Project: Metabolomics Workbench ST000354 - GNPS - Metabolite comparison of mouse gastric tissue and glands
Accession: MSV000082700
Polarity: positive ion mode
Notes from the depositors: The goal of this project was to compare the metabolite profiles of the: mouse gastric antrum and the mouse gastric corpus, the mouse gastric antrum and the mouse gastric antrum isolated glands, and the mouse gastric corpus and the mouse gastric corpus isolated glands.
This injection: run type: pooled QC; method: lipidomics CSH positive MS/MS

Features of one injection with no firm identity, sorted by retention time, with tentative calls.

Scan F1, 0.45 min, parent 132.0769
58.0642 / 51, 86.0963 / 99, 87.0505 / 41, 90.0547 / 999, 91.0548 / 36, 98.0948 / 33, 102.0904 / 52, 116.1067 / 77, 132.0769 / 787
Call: [M+H]+ of C4H9N3O2; best candidate, uncertain: Creatine, CN(CC(=O)O)C(=N)N. This spectrum alone may not be enough to confirm it. Confidence 0.57.
Candidates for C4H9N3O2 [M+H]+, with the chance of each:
- Creatine, CN(CC(=O)O)C(=N)N: 57%
- other: 43%

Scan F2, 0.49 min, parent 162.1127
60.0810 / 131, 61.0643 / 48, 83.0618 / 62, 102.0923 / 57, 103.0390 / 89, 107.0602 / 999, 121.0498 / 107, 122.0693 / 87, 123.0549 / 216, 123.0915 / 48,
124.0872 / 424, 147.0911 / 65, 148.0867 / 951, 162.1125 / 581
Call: The ion is C7H16NO3+. This scan alone may not settle the call. Much of the strong signal is not assigned to this ion.

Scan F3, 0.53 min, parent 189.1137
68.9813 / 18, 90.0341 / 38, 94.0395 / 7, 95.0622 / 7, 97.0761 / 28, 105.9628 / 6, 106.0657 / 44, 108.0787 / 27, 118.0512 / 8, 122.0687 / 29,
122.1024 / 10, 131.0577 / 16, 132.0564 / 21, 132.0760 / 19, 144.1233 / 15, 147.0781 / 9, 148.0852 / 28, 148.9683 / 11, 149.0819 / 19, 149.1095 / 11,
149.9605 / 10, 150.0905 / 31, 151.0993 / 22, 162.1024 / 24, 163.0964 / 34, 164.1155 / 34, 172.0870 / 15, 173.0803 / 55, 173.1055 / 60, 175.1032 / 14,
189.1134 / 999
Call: Neutral losses: NH3 to 172.0870, HCN to 162.1024. Ion formula probably C10H13N4+. This ion alone may not settle the call.

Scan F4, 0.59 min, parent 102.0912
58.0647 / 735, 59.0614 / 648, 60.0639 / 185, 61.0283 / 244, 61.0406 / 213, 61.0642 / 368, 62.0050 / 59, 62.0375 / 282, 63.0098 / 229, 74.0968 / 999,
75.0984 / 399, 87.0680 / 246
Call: Neutral losses: CO to 74.0968. The ion is C5H12NO+. This scan alone may not settle the call. Confidence 0.98.

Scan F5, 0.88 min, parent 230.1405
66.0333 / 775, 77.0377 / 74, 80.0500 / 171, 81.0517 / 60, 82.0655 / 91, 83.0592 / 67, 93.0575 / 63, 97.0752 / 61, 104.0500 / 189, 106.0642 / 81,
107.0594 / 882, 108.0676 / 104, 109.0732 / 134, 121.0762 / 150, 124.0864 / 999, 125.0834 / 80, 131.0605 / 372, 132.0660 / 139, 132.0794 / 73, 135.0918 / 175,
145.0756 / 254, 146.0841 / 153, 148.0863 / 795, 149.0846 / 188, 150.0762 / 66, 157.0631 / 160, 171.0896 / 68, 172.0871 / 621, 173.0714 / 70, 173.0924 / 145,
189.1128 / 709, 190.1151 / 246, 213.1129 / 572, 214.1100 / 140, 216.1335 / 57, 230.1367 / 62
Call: Neutral losses: NH3 to 213.1129. Ion formula probably C12H16N5+. Confidence 0.80.

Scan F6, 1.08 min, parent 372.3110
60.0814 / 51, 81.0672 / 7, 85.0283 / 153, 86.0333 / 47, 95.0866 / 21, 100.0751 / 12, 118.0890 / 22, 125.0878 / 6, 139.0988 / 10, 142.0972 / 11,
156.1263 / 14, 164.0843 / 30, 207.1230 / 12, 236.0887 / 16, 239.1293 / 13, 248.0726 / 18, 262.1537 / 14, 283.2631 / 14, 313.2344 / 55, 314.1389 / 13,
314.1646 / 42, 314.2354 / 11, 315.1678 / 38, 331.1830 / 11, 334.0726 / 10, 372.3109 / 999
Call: The ion is C21H42NO4+.

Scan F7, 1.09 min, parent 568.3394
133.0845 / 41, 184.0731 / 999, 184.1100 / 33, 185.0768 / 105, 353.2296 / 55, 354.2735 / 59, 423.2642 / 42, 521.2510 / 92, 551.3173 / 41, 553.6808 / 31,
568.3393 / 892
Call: Candidate ion formulas, none certain: C32H46N3O6+, score 0.22. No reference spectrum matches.

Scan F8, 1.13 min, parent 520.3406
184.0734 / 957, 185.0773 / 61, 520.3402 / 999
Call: Likely the lipid LPC 18:2 (C26H50NO7P, [M+H]+). Confidence 0.84.

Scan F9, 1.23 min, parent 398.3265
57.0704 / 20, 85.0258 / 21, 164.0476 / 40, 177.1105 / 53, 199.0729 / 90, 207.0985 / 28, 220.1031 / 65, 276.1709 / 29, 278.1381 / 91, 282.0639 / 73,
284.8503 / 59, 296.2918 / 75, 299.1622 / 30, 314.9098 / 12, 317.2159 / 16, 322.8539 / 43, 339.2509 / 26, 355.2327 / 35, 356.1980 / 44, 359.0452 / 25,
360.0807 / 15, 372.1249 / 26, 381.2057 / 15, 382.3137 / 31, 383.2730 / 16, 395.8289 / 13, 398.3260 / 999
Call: Neutral losses: C3H9N to 339.2509. Fragments with one fitting formula: 57.0704 C4H9+. Formula: undetermined. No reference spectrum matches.

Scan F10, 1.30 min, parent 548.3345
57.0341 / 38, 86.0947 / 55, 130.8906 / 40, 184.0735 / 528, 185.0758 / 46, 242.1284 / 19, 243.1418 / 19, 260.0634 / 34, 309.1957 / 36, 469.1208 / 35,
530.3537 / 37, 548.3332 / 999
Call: Assigned ions: 184.0735 C5H15NO4P+, 57.0341 C3H5O+. Ion formula probably C27H51NO8P+. Confidence 0.56.

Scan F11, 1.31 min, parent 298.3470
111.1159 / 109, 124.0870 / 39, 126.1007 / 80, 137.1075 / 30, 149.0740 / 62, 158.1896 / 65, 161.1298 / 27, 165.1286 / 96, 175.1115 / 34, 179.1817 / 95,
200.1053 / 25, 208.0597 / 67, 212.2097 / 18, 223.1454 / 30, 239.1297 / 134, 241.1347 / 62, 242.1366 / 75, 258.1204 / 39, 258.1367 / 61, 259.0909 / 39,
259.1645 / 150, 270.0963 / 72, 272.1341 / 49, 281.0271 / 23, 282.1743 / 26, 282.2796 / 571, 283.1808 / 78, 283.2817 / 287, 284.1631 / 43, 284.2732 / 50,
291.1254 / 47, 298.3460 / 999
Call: Fragments with one fitting formula: 158.1896 C10H24N+. Formula: undetermined. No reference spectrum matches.

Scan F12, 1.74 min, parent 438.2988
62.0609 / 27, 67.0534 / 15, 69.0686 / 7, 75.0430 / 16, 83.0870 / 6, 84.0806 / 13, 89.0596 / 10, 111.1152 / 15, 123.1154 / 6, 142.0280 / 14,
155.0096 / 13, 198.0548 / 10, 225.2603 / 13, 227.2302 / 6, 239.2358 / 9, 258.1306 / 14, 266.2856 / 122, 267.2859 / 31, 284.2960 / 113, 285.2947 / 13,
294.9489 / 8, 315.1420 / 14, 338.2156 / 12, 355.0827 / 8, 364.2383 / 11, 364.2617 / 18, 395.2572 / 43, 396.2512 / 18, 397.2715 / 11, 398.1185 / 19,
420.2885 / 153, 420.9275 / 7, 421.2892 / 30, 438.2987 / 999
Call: Neutral losses: C3H6 to 396.2512. The ion is C21H45NO6P+. This scan alone may not settle the call.

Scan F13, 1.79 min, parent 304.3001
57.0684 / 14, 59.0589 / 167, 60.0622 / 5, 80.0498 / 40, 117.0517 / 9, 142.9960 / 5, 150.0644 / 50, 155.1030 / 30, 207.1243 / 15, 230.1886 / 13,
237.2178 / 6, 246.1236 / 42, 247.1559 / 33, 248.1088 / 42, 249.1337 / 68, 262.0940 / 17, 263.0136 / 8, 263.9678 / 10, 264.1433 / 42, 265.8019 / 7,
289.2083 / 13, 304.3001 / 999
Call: The ion is C21H38N+. This scan alone may not settle the call.

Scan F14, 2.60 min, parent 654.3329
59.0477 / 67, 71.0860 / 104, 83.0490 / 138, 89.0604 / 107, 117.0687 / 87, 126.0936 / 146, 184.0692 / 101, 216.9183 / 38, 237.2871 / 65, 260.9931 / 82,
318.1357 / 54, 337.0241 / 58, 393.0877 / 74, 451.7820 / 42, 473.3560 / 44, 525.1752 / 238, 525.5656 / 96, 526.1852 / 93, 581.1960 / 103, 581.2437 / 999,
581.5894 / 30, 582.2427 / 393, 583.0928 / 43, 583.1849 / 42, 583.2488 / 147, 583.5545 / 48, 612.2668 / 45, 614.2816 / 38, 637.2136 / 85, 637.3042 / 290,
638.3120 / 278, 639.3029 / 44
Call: Neutral losses: NH3 to 637.3042. Ion formula probably C33H54NO8P2+. This spectrum alone may not be enough to confirm it. Confidence 0.67.
Candidates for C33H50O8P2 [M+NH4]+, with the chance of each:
- CC(C)(C)c1ccc(OP2(=O)OCC3(CO2)COP(=O)(Oc2ccc(C(C)(C)C)cc2C(C)(C)C)OC3)c(C(C)(C)C)c1: 34%
- other: 66%

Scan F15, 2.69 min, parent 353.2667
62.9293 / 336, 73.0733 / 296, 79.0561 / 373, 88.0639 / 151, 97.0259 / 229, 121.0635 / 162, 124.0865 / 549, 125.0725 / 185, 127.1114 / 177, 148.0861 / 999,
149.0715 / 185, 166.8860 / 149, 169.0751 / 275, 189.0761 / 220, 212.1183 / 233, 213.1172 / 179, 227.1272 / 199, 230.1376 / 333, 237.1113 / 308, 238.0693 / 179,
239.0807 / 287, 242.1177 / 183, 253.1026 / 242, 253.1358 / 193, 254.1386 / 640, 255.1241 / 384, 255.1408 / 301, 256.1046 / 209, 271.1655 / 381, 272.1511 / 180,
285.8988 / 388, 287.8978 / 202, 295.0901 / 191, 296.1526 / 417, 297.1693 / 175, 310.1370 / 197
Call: Fragments with one fitting formula: 148.0861 C8H10N3+, 127.1114 C8H15O+, 124.0865 C6H10N3+. Formula: undetermined. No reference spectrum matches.

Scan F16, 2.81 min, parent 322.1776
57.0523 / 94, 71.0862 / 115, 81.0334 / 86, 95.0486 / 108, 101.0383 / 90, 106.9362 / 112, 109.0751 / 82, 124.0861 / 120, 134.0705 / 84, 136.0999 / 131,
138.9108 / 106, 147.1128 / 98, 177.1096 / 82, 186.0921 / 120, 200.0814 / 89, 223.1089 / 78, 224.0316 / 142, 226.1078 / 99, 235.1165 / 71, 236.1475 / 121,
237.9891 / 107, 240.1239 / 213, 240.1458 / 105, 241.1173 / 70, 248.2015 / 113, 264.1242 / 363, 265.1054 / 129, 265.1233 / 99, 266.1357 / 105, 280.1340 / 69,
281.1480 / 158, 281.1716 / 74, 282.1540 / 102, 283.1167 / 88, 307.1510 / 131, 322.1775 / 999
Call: Fragments with one fitting formula: 147.1128 C6H15N2O2+, 134.0705 C7H8N3+, 124.0861 C6H10N3+, 101.0383 C8H5+, 81.0334 C5H5O+. Formula: undetermined. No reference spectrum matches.
